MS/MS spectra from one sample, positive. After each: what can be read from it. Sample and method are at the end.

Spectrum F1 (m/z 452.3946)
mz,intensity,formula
452.3916,8,C24H54NO6+ precursor
436.3734,15,
435.3678,100,C24H51O6+ (NH3 lost)
391.3436,7,
285.2792,4,
239.1469,22,
195.1198,5,
177.1111,14,
133.0857,17,
89.0598,23,
85.1009,6,C6H13+
Best ion formula, uncertain: C24H54NO6+. This scan alone may not settle the call. Estimated probability 0.72. Retention 7.2 min.
Structure candidates for C24H50O6 [M+NH4]+, most likely first: CCCCCCCCCCCCCCOCCOCCOCCOCCOCCO (0.25); other (0.75)

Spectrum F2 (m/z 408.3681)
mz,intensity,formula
392.3394,17,
391.3419,100,C22H47O5+ (NH3 lost)
348.3162,5,
347.3151,12,C20H43O4+ (C2H7NO lost)
195.1208,18,
177.1120,6,
151.0929,6,
133.0878,11,
113.1330,5,C8H17+
89.0587,18,
Best ion formula, uncertain: C22H50NO5+. This ion alone may not settle the call. Estimated probability 0.72. Retention 7.2 min.

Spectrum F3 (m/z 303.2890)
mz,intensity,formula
197.2254,10,C14H29+
177.1631,4,
108.0763,18,
107.0695,100,C4H11O3+
99.1189,13,
90.0613,6,
89.0588,28,
87.0471,5,
Best ion formula, uncertain: C18H39O3+. This scan alone may not settle the call. Estimated probability 0.77. Retention 7.2 min.
Structure candidates for C18H38O3 [M+H]+, most likely first: 2-(2-tetradecoxyethoxy)ethanol, CCCCCCCCCCCCCCOCCOCCO (0.10); 2-methoxy-3-tetradecoxypropan-1-ol, CCCCCCCCCCCCCCOCC(CO)OC (0.06); 2-(2-tetradecan-4-yloxyethoxy)ethanol, CCCCCCCCCCC(CCC)OCCOCCO (0.05); 2-(2-tetradecan-7-yloxyethoxy)ethanol, CCCCCCCC(CCCCCC)OCCOCCO (0.03); 2-[2-(8-ethyldodecan-6-yloxy)ethoxy]ethanol, CCCCCC(CC(CC)CCCC)OCCOCCO (0.03); other (0.73)

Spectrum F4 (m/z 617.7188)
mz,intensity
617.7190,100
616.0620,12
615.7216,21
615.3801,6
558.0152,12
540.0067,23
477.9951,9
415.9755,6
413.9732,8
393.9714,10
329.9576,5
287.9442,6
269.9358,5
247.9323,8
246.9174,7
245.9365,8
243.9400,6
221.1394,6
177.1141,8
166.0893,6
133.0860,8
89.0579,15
Likely inorganic or metal-containing ion. This scan alone may not settle the call. Estimated probability 0.78. Retention 7.2 min.

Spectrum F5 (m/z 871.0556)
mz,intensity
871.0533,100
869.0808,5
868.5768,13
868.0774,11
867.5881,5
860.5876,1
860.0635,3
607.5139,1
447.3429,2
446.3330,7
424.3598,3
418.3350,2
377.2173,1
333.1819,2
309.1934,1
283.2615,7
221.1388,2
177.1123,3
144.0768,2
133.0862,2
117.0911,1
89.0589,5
By mass alone: 133.0862 C6H13O3+, 117.0911 C6H13O2+, 89.0589 C4H9O2+. Commonly read as 89.0589 (polyethylene glycol unit), though other structures fit. Retention 7.2 min.

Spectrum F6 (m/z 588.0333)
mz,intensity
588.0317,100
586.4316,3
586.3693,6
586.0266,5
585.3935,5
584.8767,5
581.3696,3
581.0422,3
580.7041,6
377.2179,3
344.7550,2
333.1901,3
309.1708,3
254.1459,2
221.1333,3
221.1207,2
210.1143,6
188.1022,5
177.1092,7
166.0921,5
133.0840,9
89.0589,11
By mass alone: 89.0589 C4H9O2+. Commonly read as 89.0589 (polyethylene glycol unit), though other structures fit. Retention 7.2 min.

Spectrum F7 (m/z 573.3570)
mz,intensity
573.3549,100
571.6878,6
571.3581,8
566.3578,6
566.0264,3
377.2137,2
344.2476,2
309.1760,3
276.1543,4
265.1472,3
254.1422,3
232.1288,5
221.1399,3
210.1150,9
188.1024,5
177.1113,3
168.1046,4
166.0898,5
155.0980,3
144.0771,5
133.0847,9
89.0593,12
By mass alone: 89.0593 C4H9O2+. Commonly read as 89.0593 (polyethylene glycol unit), though other structures fit. Retention 7.3 min.

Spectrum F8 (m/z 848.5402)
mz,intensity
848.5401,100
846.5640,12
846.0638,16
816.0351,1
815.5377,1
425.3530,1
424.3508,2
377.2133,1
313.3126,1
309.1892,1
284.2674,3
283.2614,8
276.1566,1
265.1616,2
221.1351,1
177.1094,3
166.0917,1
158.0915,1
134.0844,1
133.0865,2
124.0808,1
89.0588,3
By mass alone: 158.0915 C6H12N3O2+, 89.0588 C4H9O2+. Commonly read as 89.0588 (polyethylene glycol unit), though other structures fit. Retention 7.3 min.
